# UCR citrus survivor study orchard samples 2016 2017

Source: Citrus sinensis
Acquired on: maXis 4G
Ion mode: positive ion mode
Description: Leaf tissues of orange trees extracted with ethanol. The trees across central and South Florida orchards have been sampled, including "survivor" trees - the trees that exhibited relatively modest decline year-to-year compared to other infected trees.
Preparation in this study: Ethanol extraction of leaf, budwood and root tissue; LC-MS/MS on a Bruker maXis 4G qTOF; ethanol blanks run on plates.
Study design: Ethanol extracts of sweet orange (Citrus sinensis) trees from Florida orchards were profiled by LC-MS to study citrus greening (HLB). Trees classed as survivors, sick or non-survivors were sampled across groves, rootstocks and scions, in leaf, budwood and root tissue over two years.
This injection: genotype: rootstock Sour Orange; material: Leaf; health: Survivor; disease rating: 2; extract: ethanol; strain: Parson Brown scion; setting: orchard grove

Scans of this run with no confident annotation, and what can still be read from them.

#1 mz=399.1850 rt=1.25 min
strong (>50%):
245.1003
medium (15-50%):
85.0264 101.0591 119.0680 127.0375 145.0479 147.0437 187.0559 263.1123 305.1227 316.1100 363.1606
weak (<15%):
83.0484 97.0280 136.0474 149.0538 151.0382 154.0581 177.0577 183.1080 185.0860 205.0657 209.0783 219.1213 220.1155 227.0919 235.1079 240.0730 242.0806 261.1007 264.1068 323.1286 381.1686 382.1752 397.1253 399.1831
Tentative composition C16H31O11+. Much of the strong signal is not assigned to this ion.

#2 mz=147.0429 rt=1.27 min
strong (>50%):
147.0434 [precursor]
medium (15-50%):
119.0489 [C8H7O+ (loss of CO)]
weak (<15%):
87.0051 88.9815 91.0495 113.0574 120.0516 123.9616 124.0341 124.9998 130.0083 130.0884 131.9481 144.0495
Tentative composition C9H7O2+. Confidence 0.69.

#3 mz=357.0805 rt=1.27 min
strong (>50%):
147.0426 [C9H7O2+]
weak (<15%):
95.0499 97.0270 119.0480 [C8H7O+] 120.0504 127.0340 128.0719 131.9803 136.0785 145.0489 148.0458 151.0422 157.1227 159.0983 164.0698 172.0982 177.0571 182.0795 183.0791 185.1203 219.0603 231.0482 232.0938 238.0532 238.1046 249.0585 265.0812 268.1014 287.0570 321.1134 322.0124 331.7748 337.1258 338.1277 339.1252 355.1388
Tentative composition C15H17O10+. This ion alone may not settle the call. Confidence 0.73.

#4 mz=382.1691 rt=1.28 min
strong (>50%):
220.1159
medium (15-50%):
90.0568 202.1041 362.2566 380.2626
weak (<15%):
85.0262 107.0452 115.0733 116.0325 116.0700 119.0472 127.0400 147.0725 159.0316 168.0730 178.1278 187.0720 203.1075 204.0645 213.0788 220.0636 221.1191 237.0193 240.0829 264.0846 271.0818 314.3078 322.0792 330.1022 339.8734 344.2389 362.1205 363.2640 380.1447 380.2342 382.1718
Composition C15H28NO10+; not identified further. A better scan would help confirm this.

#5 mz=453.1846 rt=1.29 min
strong (>50%):
453.1859 [precursor]
medium (15-50%):
160.0765 [C10H10NO+] 301.1237 [C9H21N2O9+] 408.1264 [C19H22NO9+ (loss of C2H7N)] 451.1753
weak (<15%):
104.0646 105.0310 109.0261 120.0802 [C8H10N+] 125.0240 [C6H5O3+] 134.0657 151.0735 156.9883 [C4HN2O5+] 161.0748 167.0551 [C5H11O6+] 185.0192 [C6H5N2O5+] 186.0514 200.0673 202.0864 [C12H12NO2+] 205.0980 [C11H13N2O2+] 205.1276 216.9727 219.0138 [C7H7O8+] 255.0858 [C12H15O6+] 263.0328 281.0231 291.1323 [C15H19N2O4+] 302.9816 317.1072 340.9846 387.1466 403.0858 410.0038 413.0182 435.1769 [C21H27N2O8+ (loss of H2O)] 437.1549 [C20H25N2O9+ (loss of CH4)]
Likely formula C21H28N2O9 ([M+H]+, ion C21H29N2O9+). A better scan would help confirm this. Confidence 0.88.

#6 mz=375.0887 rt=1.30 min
strong (>50%):
375.0884 [precursor]
medium (15-50%):
289.0509 [C9H14NaO9+ (loss of C4H6O2)] 373.1093
weak (<15%):
81.0310 85.0277 [C4H5O2+] 105.0173 105.0324 109.0293 127.0375 137.0589 145.0491 [C6H9O4+] 147.0431 [C9H7O2+] 151.0364 [C6H8NaO3+] 167.0668 177.0557 178.0623 185.0407 189.0325 193.0822 211.0953 212.0897 213.0728 227.0528 229.0338 232.0594 232.9953 245.0611 [C8H14NaO7+] 246.0394 271.0430 288.9890 290.0532 329.1253 331.1090 355.0784 373.1453 373.1817
Likely formula C13H20O11 ([M+Na]+, ion C13H20NaO11+). Confidence 0.85.
Possible structures for C13H20O11 [M+Na]+ (probability): CC(C)(OC1OC(COC(=O)CC(=O)O)C(O)C(O)C1O)C(=O)O (in silico): 0.15; not listed: 0.85

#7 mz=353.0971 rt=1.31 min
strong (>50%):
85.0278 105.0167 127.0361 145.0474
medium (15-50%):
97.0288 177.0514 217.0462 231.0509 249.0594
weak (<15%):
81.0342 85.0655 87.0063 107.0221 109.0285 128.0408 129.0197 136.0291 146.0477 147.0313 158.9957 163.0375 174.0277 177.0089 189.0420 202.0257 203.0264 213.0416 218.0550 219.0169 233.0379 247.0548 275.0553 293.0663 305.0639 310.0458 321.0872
Low-mass fragments fit 105.0167 C3H5O4+, 87.0063 C3H3O3+, 81.0342 C5H5O+.

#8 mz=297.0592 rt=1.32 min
strong (>50%):
105.0321 [C7H5O+]
weak (<15%):
77.0385 84.0871 85.0316 106.0360 119.0485 120.0384 123.0431 [C7H7O2+] 125.0738 127.0345 129.0194 149.0679 151.0384 159.0794 173.0807 177.0580 180.9794 187.0467 191.0682 192.0568 204.8996 204.9352 213.0444 224.0984 231.0654 236.0792 242.0188 250.1444 251.0564 256.0180 260.1307 274.0237 279.0884 281.1071 295.0934 295.1176
Tentative composition C13H13O8+. A better scan would help confirm this. Confidence 0.76.

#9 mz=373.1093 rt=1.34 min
strong (>50%):
373.1096 [precursor]
medium (15-50%):
163.0370 [C7H8NaO3+]
weak (<15%):
85.0280 [C4H5O2+] 91.8904 124.0360 125.0570 [C5H10NaO2+] 145.0237 145.0486 [C6H9O4+] 147.0412 [C7H8NaO2+] 158.9988 177.0543 [C10H9O3+] 191.0224 193.0856 [C11H13O3+] 193.1591 204.1089 207.0759 208.0661 213.1068 215.0330 [C12H7O4+] 248.0730 253.0558 [C8H13O9+] 256.0424 285.1167 [C10H21O9+ (loss of C4HNaO)] 287.1138 [C13H19O7+ (loss of CH3NaO3)] 289.0489 289.0791 310.1685 313.0803 327.1531 329.1207 [C13H22NaO8+ (loss of CO2)] 330.1187 354.0868 354.1287 357.3121 371.1251 371.1619
Tentative composition C14H22NaO10+. A better scan would help confirm this. Confidence 0.80.

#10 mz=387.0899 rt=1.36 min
strong (>50%):
177.0531 [C10H9O3+] 387.0879 [precursor]
medium (15-50%):
145.0261 178.0569
weak (<15%):
95.0492 105.0335 107.0480 117.0326 118.0353 124.0753 134.0367 146.0327 149.0590 [C9H9O2+] 162.1324 163.0409 166.0467 170.1270 179.0640 188.9967 209.0787 213.8198 225.1546 227.0501 227.0900 245.0615 253.0281 269.1239 271.0122 335.1036 339.0204 349.0831 351.1602 367.0099 368.1534 371.1859 385.1126
Likely formula C16H18O11 ([M+H]+, ion C16H19O11+). A better scan would help confirm this. Confidence 0.91.
Possible structures for C16H18O11 [M+H]+ (probability): O-Feruloylgalactaric acid, COc1cc(C=CC(=O)OC(C(=O)O)C(O)C(O)C(O)C(=O)O)ccc1O: 0.26; not listed: 0.74

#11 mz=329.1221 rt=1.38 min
strong (>50%):
311.1111 [C15H19O7+ (loss of H2O)]
medium (15-50%):
105.0321 [C7H5O+] 191.0688 [C11H11O3+]
weak (<15%):
91.0524 103.0372 127.0370 131.0474 133.0260 137.0606 [C8H9O2+] 147.0417 149.0581 153.0534 [C8H9O3+] 163.0761 165.0526 166.0513 175.0729 177.0531 [C10H9O3+] 177.0899 178.0535 187.0755 [C12H11O2+] 195.0637 [C10H11O4+] 203.0678 205.0842 [C12H13O3+] 208.0695 215.0699 [C13H11O3+] 229.0801 233.0802 [C13H13O4+ (loss of C2H8O4)] 250.0612 251.0910 [C13H15O5+ (loss of C2H6O3)] 257.0728 274.0670 275.0884 293.1006 312.1179 327.1567 329.1186
Likely formula C15H20O8 ([M+H]+, ion C15H21O8+). Confidence 0.79.

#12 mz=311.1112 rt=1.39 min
strong (>50%):
311.1108 [precursor]
medium (15-50%):
91.0544 [C7H7+] 177.0542 [C10H9O3+] 191.0693 [C11H11O3+] 203.0706 [C12H11O3+]
weak (<15%):
83.0470 85.0282 [C4H5O2+] 103.0370 105.0184 [C3H5O4+] 117.0708 [C9H9+] 119.0488 [C8H7O+] 131.0469 136.0749 145.0650 [C10H9O+] 163.0730 175.0282 175.0725 176.0452 176.0761 177.0886 179.0693 [C10H11O3+] 201.0945 205.0844 [C12H13O3+] 207.0663 [C11H11O4+] 221.0827 229.0822 233.0820 [C13H13O4+ (loss of C2H6O3)] 236.1048 245.0842 252.0914 257.0724 265.0888 267.1014 275.0918 [C15H15O5+ (loss of 2 H2O)] 292.0833 309.1519
Tentative composition C15H19O7+. Confidence 0.57.
Possible structures for C15H18O7 [M+H]+ (probability): COc1cc(C=CC(=O)C2OC(CO)C(O)C2O)ccc1O: 0.07; COCC12C3C4OC1(CC(C)=O)C2(C(=O)OC)C43C(=O)OC: 0.06; not listed: 0.87

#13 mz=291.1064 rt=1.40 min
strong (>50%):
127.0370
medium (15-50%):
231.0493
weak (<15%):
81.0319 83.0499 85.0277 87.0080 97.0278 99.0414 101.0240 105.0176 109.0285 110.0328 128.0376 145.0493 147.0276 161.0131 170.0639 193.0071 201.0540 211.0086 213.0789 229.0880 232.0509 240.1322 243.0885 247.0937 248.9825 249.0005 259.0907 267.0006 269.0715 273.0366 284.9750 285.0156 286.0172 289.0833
Tentative composition C12H19O8+. A better scan would help confirm this. Much of the strong signal is not assigned to this ion.

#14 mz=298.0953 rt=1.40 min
strong (>50%):
105.0325 [C7H5O+]
weak (<15%):
77.0374 85.0274 95.0475 106.0356 123.0423 136.0595 137.0606 145.0340 145.0471 166.0825 187.0738 261.0681 296.1693
[M+H]+ of C11H15N5O3S, probably 5'-methylthioadenosine, CSCC1OC(n2cnc3c(N)ncnc32)C(O)C1O. Confidence 0.73.
Possible structures for C11H15N5O3S [M+H]+ (probability): 5'-methylthioadenosine, CSCC1OC(n2cnc3c(N)ncnc32)C(O)C1O: 0.73; not listed: 0.27

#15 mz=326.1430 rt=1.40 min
strong (>50%):
162.0540 [C9H8NO2+]
weak (<15%):
83.0408 85.0266 87.0056 97.0285 105.0224 117.0879 121.0623 127.0382 129.0206 142.0497 145.0461 147.0450 163.0566 164.0610 173.0569 177.0877 187.0739 187.2285 189.0379 191.0682 215.0733 231.0504 233.0807 236.0863 239.0654 249.0608 [C9H13O8+ (loss of C3H11NO)] 250.0692 290.1030 291.1061 308.1113 309.1191 311.1165 324.1118 324.1425 326.1434 [precursor]
Tentative composition C12H24NO9+. Confidence 0.89.

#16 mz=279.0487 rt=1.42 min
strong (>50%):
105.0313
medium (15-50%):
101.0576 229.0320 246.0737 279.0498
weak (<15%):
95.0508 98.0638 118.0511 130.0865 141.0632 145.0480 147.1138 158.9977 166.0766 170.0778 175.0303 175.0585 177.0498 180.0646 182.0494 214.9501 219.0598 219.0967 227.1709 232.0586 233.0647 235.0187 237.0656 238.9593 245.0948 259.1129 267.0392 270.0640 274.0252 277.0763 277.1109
Tentative composition C13H11O7+. A better scan would help confirm this. Much of the strong signal is not assigned to this ion.
